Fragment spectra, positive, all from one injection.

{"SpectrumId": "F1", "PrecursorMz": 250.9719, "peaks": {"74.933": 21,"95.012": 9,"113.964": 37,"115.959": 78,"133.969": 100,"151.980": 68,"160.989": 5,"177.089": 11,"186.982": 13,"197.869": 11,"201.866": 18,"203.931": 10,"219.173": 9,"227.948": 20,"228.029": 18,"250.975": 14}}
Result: Likely inorganic or metal-containing ion. tR 682 s.

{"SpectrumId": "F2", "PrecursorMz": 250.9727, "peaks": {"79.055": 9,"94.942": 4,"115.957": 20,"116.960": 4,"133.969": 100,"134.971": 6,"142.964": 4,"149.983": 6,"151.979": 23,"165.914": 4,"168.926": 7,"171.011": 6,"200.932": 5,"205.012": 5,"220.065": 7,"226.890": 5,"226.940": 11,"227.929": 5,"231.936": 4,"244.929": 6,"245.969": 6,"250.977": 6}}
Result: Likely inorganic or metal-containing ion. tR 683 s.

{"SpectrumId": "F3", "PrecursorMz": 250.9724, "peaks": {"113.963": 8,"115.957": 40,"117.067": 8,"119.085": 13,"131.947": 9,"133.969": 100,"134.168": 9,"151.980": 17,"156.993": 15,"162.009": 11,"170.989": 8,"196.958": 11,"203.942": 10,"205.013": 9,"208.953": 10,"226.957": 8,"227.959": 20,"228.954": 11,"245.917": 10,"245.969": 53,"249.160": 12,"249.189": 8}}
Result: Likely inorganic or metal-containing ion. tR 683 s.

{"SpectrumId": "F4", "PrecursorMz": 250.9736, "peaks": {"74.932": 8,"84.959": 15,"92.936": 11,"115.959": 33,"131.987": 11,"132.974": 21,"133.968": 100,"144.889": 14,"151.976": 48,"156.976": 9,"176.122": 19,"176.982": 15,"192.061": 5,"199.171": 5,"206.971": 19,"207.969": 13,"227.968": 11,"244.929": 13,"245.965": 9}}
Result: Likely inorganic or metal-containing ion. tR 684 s.

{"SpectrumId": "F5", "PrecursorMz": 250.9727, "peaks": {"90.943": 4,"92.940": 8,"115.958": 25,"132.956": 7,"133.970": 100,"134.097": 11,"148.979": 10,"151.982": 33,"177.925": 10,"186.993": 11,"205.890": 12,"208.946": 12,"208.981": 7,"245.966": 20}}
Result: Likely inorganic or metal-containing ion. tR 685 s.

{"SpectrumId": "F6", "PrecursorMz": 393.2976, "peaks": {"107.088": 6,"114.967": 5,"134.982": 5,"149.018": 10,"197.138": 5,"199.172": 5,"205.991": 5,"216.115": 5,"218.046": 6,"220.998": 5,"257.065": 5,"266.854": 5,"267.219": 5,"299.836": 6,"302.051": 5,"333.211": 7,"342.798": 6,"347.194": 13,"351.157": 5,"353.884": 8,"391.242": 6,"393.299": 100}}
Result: Ion formula probably C24H41O4+. This scan alone may not settle the call. tR 688 s.

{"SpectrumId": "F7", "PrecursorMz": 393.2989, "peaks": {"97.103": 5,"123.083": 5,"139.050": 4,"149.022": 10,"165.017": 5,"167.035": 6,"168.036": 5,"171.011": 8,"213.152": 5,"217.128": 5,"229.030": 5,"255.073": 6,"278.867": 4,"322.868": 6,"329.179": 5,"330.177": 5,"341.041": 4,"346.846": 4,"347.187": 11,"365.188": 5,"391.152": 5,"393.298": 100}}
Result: Ion formula probably C24H41O4+. This scan alone may not settle the call. tR 689 s.

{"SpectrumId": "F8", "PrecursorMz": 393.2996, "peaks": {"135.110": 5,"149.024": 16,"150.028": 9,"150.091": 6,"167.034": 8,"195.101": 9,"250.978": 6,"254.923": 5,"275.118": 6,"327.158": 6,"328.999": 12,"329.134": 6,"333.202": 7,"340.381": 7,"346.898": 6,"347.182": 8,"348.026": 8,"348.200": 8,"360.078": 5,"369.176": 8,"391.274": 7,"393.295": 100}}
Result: Ion formula probably C24H41O4+. This scan alone may not settle the call. tR 690 s.

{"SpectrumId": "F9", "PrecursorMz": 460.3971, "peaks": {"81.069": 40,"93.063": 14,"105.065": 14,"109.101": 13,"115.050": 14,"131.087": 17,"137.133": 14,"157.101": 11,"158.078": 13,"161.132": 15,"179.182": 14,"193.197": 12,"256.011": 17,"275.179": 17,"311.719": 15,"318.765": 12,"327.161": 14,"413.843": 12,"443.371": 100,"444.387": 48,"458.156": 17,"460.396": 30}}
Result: Ion formula probably C30H54NS+. This scan alone may not settle the call. Much of the strong signal is not assigned to this ion. tR 692 s.

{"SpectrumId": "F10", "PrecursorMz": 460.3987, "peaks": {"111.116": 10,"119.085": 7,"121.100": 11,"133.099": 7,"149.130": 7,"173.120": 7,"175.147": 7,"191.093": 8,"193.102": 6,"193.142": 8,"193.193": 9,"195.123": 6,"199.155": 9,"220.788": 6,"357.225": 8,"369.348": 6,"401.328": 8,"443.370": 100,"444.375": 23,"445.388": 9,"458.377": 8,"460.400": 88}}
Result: Precursor loses NH3 to 443.370. Formula candidates: C26H54NO5+, score 0.77. If right, neutral C26H50O5, [M+NH4]+. Assuming C26H54NO5+: assigned ions: 443.370 C26H51O5+, 195.123 C8H19O5+, 193.193 C14H25+, 193.142 C9H21O4+, 175.147 C13H19+, 121.100 C9H13+, 119.085 C9H11+, 111.116 C8H15+. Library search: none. tR 694 s.

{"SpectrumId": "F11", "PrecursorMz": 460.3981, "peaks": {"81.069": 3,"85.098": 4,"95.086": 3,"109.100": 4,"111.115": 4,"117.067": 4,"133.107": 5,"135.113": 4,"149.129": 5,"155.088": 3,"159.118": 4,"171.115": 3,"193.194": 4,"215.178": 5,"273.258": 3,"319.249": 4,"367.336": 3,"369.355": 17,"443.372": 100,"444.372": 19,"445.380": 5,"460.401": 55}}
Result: Formula candidates: C26H54NO5+, score 0.64. If right, neutral C26H50O5, [M+NH4]+. Assuming C26H54NO5+: peaks explained: 443.372 C26H51O5+, 215.178 C16H23+, 193.194 C14H25+. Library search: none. tR 696 s.

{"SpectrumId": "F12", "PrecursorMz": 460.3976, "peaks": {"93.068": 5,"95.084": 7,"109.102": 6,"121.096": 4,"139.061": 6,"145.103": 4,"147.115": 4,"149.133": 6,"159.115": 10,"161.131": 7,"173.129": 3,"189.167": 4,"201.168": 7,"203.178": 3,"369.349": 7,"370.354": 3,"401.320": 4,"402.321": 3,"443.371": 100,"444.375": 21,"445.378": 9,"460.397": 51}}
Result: Formula candidates: C26H54NO5+, score 0.27; C30H54NS+, score 0.08. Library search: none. tR 700 s.

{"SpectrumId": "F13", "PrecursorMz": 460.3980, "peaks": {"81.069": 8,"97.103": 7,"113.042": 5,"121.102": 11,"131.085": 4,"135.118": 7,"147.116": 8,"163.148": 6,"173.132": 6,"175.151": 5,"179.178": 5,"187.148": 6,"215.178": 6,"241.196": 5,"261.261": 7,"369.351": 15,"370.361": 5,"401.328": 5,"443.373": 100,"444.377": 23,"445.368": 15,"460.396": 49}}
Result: Ion formula probably C30H54NS+. This scan alone may not settle the call. tR 701 s.

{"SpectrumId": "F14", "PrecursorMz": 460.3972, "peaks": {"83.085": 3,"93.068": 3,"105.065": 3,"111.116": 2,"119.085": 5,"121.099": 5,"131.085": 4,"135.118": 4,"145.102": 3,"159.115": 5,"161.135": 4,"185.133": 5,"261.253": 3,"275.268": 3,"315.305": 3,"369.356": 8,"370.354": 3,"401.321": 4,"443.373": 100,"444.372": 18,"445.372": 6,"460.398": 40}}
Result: Formula candidates: C26H54NO5+, score 0.70. If right, neutral C26H50O5, [M+NH4]+. Assuming C26H54NO5+: main product ions: 443.373 C26H51O5+, 185.133 C14H17+, 159.115 C12H15+, 119.085 C9H11+. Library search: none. tR 702 s.

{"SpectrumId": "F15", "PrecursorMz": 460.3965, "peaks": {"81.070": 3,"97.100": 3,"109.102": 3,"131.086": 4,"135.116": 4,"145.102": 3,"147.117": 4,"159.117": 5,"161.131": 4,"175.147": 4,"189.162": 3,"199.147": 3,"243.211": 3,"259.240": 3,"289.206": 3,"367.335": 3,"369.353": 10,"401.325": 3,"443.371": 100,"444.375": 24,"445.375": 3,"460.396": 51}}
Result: Ion formula probably C30H54NS+. tR 702 s.

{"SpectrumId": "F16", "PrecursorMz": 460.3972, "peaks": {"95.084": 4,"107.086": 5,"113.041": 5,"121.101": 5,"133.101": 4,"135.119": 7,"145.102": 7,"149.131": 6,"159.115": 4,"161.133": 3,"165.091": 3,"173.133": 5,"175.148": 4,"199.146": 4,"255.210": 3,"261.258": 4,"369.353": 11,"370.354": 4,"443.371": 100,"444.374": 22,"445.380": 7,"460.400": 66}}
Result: Low-mass fragments fit 121.101 C9H13+. Formula candidates: C26H54NO5+, score 0.36. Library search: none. tR 703 s.

{"SpectrumId": "F17", "PrecursorMz": 460.3968, "peaks": {"81.068": 5,"95.085": [13, "C7H11+"],"105.070": [4, "C8H9+"],"109.100": [5, "C8H13+"],"113.041": [5, "C6H9S+"],"121.100": 4,"135.116": [5, "C10H15+"],"147.116": [9, "C11H15+"],"159.116": 3,"161.131": [7, "C12H17+"],"173.132": [5, "C13H17+"],"203.180": 5,"205.193": 3,"217.193": [5, "C16H25+"],"367.336": 4,"369.352": 15,"370.353": 6,"401.323": 4,"443.370": [100, "C30H51S+ loss of NH3"],"444.374": 26,"445.370": 9,"460.397": [41, "C30H54NS+ precursor"]}}
Result: Ion formula probably C30H54NS+. tR 704 s.

{"SpectrumId": "F18", "PrecursorMz": 460.3969, "peaks": {"95.083": 5,"107.083": 5,"109.100": 4,"117.072": 3,"119.084": 3,"121.100": 3,"123.115": 5,"127.055": 3,"135.116": [5, "C10H15+"],"137.130": 3,"147.116": [4, "C11H15+"],"159.119": [5, "C9H19S+"],"161.135": 3,"215.183": 3,"289.204": 3,"369.351": 14,"401.322": 3,"402.330": 3,"443.370": [100, "C30H51S+ loss of NH3"],"444.372": 24,"445.377": 10,"460.397": [50, "C30H54NS+ precursor"]}}
Result: Ion formula probably C30H54NS+. tR 705 s.

{"SpectrumId": "F19", "PrecursorMz": 460.3975, "peaks": {"83.083": 6,"95.085": 3,"107.084": [7, "C8H11+"],"113.040": 3,"119.085": [7, "C9H11+"],"121.100": [7, "C9H13+"],"131.087": 6,"133.099": [5, "C10H13+"],"135.114": 6,"139.056": 3,"147.118": 9,"155.090": 3,"157.102": 3,"159.116": 4,"161.131": 3,"215.177": 5,"367.334": [5, "C27H43+ loss of C3H11NS"],"369.348": [14, "C27H45+ loss of C3H9NS"],"443.370": [100, "C30H51S+ loss of NH3"],"444.371": 32,"445.371": 5,"460.396": [56, "C30H54NS+ precursor"]}}
Result: Ion formula probably C30H54NS+. tR 707 s.

{"SpectrumId": "F20", "PrecursorMz": 460.3969, "peaks": {"83.083": 3,"95.084": 4,"105.068": 4,"109.100": 4,"119.084": 3,"121.101": [5, "C9H13+"],"123.116": 3,"127.056": 3,"135.114": 3,"147.116": [6, "C11H15+"],"149.131": 4,"159.115": 4,"161.132": 3,"163.144": 3,"187.150": [5, "C11H23S+"],"369.353": [10, "C24H49S+ loss of C6H5N"],"370.357": 3,"401.325": 3,"443.370": [100, "C30H51S+ loss of NH3"],"444.373": 23,"445.363": 4,"460.397": [48, "C30H54NS+ precursor"]}}
Result: Ion formula probably C30H54NS+. tR 708 s.

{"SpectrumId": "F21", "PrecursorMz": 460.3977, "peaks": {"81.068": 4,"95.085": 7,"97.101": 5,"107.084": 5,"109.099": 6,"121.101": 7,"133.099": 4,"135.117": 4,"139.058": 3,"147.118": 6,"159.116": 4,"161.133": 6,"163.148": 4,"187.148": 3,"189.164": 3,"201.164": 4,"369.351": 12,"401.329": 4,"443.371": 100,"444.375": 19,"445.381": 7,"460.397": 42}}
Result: Ion formula probably C30H54NS+. tR 709 s.

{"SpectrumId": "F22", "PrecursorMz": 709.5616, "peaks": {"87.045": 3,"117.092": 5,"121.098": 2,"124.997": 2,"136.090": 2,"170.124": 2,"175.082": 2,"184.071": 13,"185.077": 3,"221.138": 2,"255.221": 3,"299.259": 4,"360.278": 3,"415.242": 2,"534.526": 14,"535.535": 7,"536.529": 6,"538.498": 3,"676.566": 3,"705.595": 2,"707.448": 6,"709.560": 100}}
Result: No confident formula. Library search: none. tR 711 s.

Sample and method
Organism: Homo sapiens
Mass spectrometer: maXis
Method: maXis QTOF LC-MS
Treatment: diet with more than 30 types of plants
Dataset: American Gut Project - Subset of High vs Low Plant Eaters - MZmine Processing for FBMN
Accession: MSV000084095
